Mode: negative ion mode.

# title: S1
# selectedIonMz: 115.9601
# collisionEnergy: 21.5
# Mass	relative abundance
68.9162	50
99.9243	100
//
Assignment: Likely inorganic or metal-containing ion. This scan alone may not settle the call. The spectrum may be mixed. Elutes at 1230 s.

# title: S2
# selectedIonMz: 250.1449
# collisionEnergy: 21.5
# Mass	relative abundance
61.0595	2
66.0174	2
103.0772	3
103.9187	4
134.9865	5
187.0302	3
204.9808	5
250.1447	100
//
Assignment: Likely inorganic or metal-containing ion. This scan alone may not settle the call. Elutes at 1235 s.

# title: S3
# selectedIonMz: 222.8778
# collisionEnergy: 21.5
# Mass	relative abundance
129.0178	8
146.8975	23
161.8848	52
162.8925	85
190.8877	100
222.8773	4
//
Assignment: Likely inorganic or metal-containing ion. Elutes at 1236 s.

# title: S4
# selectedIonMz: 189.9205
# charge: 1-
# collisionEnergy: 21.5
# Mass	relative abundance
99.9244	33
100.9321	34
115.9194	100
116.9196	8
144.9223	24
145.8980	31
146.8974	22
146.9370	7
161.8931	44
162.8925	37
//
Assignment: Likely inorganic or metal-containing ion. Elutes at 1228 s.

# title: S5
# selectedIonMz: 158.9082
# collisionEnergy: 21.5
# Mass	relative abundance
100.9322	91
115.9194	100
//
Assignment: Likely inorganic or metal-containing ion. The spectrum may be mixed. Elutes at 1235 s.

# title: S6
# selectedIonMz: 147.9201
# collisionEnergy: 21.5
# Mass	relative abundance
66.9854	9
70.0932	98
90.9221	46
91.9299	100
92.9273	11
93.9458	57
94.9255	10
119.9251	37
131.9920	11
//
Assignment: Likely inorganic or metal-containing ion. Elutes at 1231 s.

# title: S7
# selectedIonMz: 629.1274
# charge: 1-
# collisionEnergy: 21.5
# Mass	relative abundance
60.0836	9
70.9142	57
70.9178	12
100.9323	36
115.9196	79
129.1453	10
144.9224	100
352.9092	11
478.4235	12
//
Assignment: Likely inorganic or metal-containing ion. Elutes at 1235 s.

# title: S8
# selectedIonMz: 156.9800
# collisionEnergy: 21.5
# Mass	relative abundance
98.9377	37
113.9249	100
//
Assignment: Likely inorganic or metal-containing ion. Elutes at 1232 s.

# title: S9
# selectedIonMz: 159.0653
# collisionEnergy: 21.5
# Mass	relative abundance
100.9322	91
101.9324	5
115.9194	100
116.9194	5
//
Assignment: Likely inorganic or metal-containing ion. The spectrum may be mixed. Elutes at 1235 s.

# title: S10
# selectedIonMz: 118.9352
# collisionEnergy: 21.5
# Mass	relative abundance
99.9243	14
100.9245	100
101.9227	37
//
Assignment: Likely inorganic or metal-containing ion. This scan alone may not settle the call. The spectrum may be mixed. Elutes at 1236 s.

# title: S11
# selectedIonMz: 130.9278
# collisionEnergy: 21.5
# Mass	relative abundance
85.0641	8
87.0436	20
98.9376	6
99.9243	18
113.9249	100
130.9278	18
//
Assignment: Likely inorganic or metal-containing ion. Elutes at 1237 s.

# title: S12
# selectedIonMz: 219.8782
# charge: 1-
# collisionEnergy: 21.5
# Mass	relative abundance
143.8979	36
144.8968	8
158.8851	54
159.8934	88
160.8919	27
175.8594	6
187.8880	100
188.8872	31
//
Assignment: Likely inorganic or metal-containing ion. Elutes at 1227 s.

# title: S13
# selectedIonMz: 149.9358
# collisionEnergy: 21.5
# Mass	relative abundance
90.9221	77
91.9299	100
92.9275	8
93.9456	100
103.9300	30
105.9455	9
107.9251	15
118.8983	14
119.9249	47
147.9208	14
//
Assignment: Likely inorganic or metal-containing ion. Elutes at 1239 s.

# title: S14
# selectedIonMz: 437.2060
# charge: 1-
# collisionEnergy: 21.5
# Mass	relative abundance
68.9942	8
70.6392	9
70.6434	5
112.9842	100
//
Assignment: Best ion formula, uncertain: C23H30N2NaO5-. Another ion of the same compound would help confirm this. Elutes at 1236 s.

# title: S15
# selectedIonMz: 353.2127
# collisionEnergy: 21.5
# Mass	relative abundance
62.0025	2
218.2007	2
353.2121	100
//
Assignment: Ion formula C23H29O3-; adduct and structure open. This scan alone may not settle the call. Elutes at 1230 s.

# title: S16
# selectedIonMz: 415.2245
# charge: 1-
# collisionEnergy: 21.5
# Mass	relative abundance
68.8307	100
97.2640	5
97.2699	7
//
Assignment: Best ion formula, uncertain: C23H31N2O5-. Another ion of the same compound would help confirm this. Some main peaks are unassigned, so the spectrum may be mixed. Elutes at 1235 s.

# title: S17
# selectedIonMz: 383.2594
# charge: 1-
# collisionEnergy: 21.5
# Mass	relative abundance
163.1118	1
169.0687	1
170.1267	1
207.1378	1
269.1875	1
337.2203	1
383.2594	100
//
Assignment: Ion formula C25H35O3-; adduct and structure open. This scan alone may not settle the call. Elutes at 1233 s.

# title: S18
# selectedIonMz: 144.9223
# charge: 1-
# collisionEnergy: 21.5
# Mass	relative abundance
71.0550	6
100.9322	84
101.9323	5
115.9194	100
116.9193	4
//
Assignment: Likely inorganic or metal-containing ion. Elutes at 1239 s.

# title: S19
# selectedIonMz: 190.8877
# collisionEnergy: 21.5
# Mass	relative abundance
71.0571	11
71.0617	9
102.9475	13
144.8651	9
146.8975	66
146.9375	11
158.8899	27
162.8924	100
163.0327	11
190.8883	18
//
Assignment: Likely inorganic or metal-containing ion. The spectrum may be mixed. Elutes at 1234 s.

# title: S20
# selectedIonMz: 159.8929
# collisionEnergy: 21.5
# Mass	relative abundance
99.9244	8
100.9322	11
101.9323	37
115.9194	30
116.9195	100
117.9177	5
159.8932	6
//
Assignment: Likely inorganic or metal-containing ion. The spectrum may be mixed. Elutes at 1234 s.

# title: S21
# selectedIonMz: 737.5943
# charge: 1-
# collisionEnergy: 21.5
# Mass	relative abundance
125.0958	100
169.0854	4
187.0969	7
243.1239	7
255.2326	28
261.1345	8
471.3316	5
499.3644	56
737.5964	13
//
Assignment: Ion formula C44H81O8-; adduct and structure open. Elutes at 1240 s.

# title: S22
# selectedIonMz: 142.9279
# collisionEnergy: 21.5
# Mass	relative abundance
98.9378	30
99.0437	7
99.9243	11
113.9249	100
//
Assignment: Likely inorganic or metal-containing ion. Elutes at 1239 s.

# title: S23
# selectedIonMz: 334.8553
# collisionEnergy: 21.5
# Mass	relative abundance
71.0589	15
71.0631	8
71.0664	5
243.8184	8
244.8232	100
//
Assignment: Likely inorganic or metal-containing ion. This scan alone may not settle the call. Elutes at 1235 s.

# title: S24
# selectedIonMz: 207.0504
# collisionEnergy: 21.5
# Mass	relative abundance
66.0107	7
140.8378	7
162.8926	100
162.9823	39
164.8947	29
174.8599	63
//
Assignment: Likely inorganic or metal-containing ion. The spectrum may be mixed. Elutes at 1238 s.

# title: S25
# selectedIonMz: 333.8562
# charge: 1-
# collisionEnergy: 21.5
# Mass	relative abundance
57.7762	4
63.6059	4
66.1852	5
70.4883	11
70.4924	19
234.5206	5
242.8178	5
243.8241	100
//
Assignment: Likely inorganic or metal-containing ion. This scan alone may not settle the call. Elutes at 1236 s.

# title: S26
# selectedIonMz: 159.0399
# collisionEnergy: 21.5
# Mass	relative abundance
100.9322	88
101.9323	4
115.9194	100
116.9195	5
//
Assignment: Likely inorganic or metal-containing ion. The spectrum may be mixed. Elutes at 1237 s.

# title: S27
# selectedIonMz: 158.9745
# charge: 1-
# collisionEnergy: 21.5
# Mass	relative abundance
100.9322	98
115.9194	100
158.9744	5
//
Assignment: Likely inorganic or metal-containing ion. Elutes at 1239 s.

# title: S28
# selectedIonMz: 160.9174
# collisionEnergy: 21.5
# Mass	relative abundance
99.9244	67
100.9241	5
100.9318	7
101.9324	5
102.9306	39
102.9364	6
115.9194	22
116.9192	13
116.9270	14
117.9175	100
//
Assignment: Likely inorganic or metal-containing ion. The spectrum may be mixed. Elutes at 1236 s.

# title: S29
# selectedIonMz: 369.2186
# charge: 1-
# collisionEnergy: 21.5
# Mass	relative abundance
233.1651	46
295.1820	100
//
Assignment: Best ion formula, uncertain: C22H29N2O3-. Elutes at 1229 s.
Peak assignments: 295.1820 = C19H23N2O- (C3H6O2 lost); 233.1651 = C14H21N2O-

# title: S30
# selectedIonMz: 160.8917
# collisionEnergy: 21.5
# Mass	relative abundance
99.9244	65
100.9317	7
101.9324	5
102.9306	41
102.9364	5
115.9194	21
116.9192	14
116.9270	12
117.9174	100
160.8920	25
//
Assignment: Likely inorganic or metal-containing ion. The spectrum may be mixed. Elutes at 1235 s.

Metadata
Source: Solanum lycopersicum
MS platform: Thermo Q Exactive Plus Orbitrap
Run details: method: C30 reversed phase, negative mode; treatment: control (no waterlogging); extract: isopropanol/chloroform/methanol lipid extraction; strain: Moneymaker; material: roots; chromatography: Reversed phase; Thermo Accucore C30 (150 x 2.1mm,2.6um)
Data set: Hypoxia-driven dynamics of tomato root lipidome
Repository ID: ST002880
